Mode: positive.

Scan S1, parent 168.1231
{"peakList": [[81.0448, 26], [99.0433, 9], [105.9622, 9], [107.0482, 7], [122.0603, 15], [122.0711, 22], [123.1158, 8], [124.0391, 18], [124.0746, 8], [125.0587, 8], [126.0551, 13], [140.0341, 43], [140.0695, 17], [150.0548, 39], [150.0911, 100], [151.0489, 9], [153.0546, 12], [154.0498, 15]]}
Ion formula probably C6H18NO4+. Another ion of the same compound would help confirm this. Observed at 27 s.

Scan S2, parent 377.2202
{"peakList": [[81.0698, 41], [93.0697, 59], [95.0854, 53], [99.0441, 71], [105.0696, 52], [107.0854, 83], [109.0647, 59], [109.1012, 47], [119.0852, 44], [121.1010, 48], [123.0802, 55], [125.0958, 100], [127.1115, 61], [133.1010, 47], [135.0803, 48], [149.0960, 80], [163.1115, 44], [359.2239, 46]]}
By mass alone: 163.1115 C11H15O+, 149.0960 C10H13O+, 133.1010 C10H13+, 119.0852 C9H11+, 109.1012 C8H13+, 109.0647 C7H9O+, 107.0854 C8H11+, 105.0696 C8H9+, 99.0441 C5H7O2+, 95.0854 C7H11+, 93.0697 C7H9+, 81.0698 C6H9+. Observed at 222 s.

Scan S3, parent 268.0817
{"peakList": [[80.0133, 1], [122.0234, 2], [138.0184, 11, "C6H4NO3+ (loss of C6H10O3)"], [148.0028, 10], [150.0546, 2], [166.0135, 6, "C7H4NO4+ (loss of C5H10O2)"], [176.0338, 7, "C9H6NO3+ (loss of C3H8O3)"], [184.0243, 4, "C7H6NO5+ (loss of C5H8O)"], [184.0601, 4], [194.0446, 7, "C9H8NO4+ (loss of C3H6O2)"], [196.0611, 2], [212.0197, 3], [212.0551, 100, "C9H10NO5+ (loss of C3H4O)"], [240.0498, 37, "C10H10NO6+ (loss of C2H4)"], [240.0863, 71, "C11H14NO5+ (loss of CO)"], [245.0694, 2], [250.1506, 3], [268.0811, 48, "precursor"]]}
Ion C12H14NO6+, likely [M+H]+ of C12H13NO6; structure open. (p = 0.89). Observed at 229 s.
Candidates for C12H13NO6 [M+H]+, with the chance of each: 15% CCOC(=O)c1cc(C(=O)O)nc(C(=O)OCC)c1 (in silico); 85% something else

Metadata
Organism listed for the study: Homo sapiens
Mass spectrometer: Q Exactive
Sample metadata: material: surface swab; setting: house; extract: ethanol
Dataset: Homechem LCMS data
Keywords: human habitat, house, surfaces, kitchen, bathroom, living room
